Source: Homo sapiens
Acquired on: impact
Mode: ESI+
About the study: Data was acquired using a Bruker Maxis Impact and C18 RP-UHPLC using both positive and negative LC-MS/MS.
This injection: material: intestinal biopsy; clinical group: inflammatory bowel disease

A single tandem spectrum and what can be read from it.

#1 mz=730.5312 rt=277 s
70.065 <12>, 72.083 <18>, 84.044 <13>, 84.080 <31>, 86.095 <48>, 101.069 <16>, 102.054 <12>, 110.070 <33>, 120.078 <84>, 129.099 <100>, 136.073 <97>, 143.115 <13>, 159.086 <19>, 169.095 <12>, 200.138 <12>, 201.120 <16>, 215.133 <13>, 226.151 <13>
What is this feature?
Fragments with one fitting formula: 102.054 C4H8NO2+, 86.095 C5H12N+, 84.080 C5H10N+, 70.065 C4H8N+. Commonly read as 86.095 (leucine or isoleucine immonium), 84.080 (lysine or pipecolate immonium), though other structures fit.
